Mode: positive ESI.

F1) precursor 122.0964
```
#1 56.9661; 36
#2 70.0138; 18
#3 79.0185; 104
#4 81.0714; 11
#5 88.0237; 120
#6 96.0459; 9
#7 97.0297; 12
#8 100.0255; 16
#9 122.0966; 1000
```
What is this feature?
Ion formula C8H12N+; adduct and structure open. This scan alone may not settle the call. Eluted at 297 s.

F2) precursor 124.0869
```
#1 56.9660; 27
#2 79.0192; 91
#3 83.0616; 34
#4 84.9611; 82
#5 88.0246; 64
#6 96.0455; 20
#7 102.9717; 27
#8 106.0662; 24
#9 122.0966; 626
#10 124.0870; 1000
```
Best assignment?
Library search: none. No formula scored well. Small ions: 83.0616 C4H7N2+. Eluted at 297 s.

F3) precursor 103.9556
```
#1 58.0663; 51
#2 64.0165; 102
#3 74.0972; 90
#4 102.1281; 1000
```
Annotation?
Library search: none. No formula scored well. Eluted at 297 s.

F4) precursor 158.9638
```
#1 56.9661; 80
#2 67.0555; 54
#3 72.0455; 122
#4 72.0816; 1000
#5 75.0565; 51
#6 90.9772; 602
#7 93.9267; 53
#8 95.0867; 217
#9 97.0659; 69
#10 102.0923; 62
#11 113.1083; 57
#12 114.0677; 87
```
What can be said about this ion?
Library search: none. No formula scored well. Eluted at 298 s.

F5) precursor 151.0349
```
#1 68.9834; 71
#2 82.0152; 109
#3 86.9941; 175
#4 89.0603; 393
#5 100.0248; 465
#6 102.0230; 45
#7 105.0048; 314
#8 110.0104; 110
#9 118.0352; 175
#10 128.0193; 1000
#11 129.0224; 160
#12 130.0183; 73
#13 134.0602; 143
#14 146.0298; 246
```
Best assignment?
Likely magnesium adduct ion: MgC5H7N2O2+. Estimated probability 0.79. Eluted at 299 s.

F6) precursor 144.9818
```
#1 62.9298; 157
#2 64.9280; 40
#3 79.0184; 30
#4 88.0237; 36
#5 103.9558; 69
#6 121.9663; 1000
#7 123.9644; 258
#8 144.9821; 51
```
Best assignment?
Reads as inorganic or metal-containing ion. Estimated probability 0.80. Eluted at 300 s.

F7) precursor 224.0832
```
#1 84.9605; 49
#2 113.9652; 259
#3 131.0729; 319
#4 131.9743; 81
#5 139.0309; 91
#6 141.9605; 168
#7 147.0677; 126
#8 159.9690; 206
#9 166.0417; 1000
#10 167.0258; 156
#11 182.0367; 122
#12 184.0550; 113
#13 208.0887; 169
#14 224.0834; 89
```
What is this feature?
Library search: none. Tentative formulas, best first: C12H15ClNO+ 0.75; C13H10N3O+ 0.21. Top candidate: [M+H]+ of C12H14ClNO. Assuming C12H15ClNO+: fragments: 182.0367 C9H9ClNO+, 167.0258 C9H8ClO+, 166.0417 C9H9ClN+, 139.0309 C8H8Cl+. Mass differences fit C3H6 to 182.0367. Eluted at 301 s.

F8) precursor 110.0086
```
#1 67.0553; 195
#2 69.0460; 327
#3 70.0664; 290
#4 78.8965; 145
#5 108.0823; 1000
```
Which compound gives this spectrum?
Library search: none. No formula scored well. Eluted at 302 s.

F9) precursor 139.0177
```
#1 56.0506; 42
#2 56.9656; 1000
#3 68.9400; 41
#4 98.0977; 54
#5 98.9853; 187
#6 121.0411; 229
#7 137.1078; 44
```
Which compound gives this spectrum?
Likely calcium adduct ion: CaC4H7N2O+. This scan alone may not settle the call. Estimated probability 0.90. Eluted at 302 s.

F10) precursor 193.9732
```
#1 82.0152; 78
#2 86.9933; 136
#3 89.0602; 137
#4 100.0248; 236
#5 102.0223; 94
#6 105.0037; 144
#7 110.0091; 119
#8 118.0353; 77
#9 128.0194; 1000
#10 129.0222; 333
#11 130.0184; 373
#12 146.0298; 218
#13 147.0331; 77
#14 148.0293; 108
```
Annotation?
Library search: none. No formula scored well. Eluted at 303 s.

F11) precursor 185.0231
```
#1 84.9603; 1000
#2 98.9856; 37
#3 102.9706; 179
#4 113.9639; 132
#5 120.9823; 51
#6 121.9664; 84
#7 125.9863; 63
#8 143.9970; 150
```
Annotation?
Likely calcium adduct ion: CaC6H8N3Na+. Estimated probability 0.73. Eluted at 303 s.

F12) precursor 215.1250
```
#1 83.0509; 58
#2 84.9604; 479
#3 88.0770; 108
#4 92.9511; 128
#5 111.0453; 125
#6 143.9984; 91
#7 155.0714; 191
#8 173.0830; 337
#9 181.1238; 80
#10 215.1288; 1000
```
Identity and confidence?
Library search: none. No formula scored well. Small ions: 83.0509 C5H7O+. Eluted at 303 s.

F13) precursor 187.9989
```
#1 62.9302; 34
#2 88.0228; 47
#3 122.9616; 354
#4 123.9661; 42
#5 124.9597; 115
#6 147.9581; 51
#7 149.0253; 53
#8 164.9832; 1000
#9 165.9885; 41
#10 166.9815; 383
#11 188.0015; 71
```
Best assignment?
Reads as inorganic or metal-containing ion. Estimated probability 0.80. Eluted at 304 s.

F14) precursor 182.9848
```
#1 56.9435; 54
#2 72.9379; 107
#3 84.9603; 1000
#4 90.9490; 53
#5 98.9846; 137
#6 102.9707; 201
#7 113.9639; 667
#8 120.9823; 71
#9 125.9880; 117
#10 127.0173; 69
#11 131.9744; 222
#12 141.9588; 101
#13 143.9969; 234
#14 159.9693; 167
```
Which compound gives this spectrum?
Reads as inorganic or metal-containing ion. This scan alone may not settle the call. Estimated probability 0.78. Eluted at 304 s.

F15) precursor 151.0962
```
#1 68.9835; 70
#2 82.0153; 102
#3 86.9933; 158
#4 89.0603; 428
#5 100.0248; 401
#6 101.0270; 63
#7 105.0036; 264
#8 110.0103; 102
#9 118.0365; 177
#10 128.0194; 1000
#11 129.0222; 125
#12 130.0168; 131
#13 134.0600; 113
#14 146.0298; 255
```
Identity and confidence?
Ion formula C6H15O4+; adduct and structure open. Some main peaks are unassigned, so the spectrum may be mixed. Eluted at 306 s.

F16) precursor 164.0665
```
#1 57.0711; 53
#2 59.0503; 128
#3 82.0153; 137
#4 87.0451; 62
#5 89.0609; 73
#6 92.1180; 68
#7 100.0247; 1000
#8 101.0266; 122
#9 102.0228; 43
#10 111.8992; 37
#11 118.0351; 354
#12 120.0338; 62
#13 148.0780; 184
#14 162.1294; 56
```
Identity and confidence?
Likely magnesium adduct ion: MgC6H10N3O+. This scan alone may not settle the call. Estimated probability 0.88. Eluted at 306 s.

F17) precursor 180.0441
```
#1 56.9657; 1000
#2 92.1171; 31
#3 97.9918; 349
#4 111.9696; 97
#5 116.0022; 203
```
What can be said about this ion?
Likely calcium adduct ion: CaC6H10N3O+. Estimated probability 0.90. Eluted at 306 s.

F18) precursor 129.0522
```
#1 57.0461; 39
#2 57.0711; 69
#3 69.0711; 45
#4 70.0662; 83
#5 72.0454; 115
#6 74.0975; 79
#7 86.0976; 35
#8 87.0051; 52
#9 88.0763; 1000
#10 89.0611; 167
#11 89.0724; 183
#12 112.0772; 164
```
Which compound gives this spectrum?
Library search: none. No formula scored well. Small ions: 89.0611 C4H9O2+, 57.0711 C4H9+. Possible markers: 89.0611 (polyethylene glycol unit). Eluted at 306 s.

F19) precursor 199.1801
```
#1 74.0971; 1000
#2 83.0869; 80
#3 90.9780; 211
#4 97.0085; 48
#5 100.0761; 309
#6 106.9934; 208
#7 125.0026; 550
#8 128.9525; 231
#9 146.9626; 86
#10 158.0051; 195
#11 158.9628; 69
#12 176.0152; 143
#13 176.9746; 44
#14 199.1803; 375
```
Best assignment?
Likely formula C11H22N2O ([M+H]+, ion C11H23N2O+). Eluted at 307 s.

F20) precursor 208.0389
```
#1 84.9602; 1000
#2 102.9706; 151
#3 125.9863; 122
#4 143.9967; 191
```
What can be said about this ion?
Likely calcium adduct ion: CaC7H10N3O2+. Estimated probability 0.80. Eluted at 308 s.

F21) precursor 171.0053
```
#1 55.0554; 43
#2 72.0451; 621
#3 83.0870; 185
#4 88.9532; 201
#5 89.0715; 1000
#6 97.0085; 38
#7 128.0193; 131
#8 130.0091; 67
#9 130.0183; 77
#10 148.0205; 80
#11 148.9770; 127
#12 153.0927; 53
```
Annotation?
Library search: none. No formula scored well. Eluted at 309 s.

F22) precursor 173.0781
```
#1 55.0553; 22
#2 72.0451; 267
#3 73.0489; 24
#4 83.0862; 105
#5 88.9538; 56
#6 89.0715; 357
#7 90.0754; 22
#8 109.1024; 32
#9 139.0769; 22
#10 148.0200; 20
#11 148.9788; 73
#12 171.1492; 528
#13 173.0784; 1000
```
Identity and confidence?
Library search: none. No formula scored well. Eluted at 309 s.

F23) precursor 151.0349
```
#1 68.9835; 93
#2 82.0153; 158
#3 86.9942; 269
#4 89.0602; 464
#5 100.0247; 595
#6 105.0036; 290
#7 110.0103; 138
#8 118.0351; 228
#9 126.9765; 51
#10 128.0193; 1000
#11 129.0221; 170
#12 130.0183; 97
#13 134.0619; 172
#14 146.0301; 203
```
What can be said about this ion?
Likely magnesium adduct ion: MgC5H7N2O2+. Estimated probability 0.79. Eluted at 310 s.

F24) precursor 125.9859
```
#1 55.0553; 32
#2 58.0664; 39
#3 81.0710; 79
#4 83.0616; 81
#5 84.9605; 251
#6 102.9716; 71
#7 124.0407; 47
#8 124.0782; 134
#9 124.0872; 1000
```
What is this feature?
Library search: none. No formula scored well. Eluted at 310 s.

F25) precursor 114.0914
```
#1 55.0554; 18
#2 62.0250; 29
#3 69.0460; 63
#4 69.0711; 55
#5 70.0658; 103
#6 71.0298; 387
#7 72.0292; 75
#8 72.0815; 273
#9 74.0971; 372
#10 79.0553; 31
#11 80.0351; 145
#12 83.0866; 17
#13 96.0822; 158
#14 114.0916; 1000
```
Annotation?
Likely formula C6H11NO ([M+H]+, ion C6H12NO+). Estimated probability 0.97. Eluted at 310 s.
Ranked candidates for C6H11NO [M+H]+: Caprolactam, OC1=NCCCCC1, p=39%; azepan-4-one, O=C1CCCNCC1, p=3%; 2-Acetylpyrrolidine, CC(=O)C1CCCN1, p=3%; none of these, p=55%
Annotated peaks: m/z 114.0916 C6H12NO+ precursor; m/z 96.0822 C6H10N+ (loss of H2O); m/z 79.0553 C6H7+ (loss of H2O + NH3); m/z 72.0815 C4H10N+ (loss of C2H2O); m/z 70.0658 C4H8N+ (loss of C2H4O); m/z 69.0711 C5H9+ (loss of CH3NO); m/z 55.0554 C4H7+ (loss of C2H5NO)

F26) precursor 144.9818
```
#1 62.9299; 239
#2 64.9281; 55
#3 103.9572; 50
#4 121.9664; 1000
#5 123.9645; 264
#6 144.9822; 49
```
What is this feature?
Reads as inorganic or metal-containing ion. Estimated probability 0.80. Eluted at 311 s.

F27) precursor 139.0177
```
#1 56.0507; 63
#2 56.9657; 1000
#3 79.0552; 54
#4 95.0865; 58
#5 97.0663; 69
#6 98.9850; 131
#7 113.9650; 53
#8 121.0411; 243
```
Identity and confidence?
Likely calcium adduct ion: CaC4H7N2O+. This scan alone may not settle the call. Estimated probability 0.90. Eluted at 313 s.

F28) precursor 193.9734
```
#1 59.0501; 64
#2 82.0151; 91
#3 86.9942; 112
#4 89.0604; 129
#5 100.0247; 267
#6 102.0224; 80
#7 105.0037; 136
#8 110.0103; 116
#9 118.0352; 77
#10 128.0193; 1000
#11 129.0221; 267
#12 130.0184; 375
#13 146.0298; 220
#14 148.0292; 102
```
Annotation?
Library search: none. No formula scored well. Eluted at 313 s.

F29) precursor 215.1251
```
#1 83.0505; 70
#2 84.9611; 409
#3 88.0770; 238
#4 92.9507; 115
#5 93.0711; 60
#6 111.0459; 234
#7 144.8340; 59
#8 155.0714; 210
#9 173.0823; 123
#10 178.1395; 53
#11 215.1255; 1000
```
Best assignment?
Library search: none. No formula scored well. Eluted at 313 s.

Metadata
Study organism: Law enforcement seizures, Powder
Material: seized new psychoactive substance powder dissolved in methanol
Extract: methanol
Dataset: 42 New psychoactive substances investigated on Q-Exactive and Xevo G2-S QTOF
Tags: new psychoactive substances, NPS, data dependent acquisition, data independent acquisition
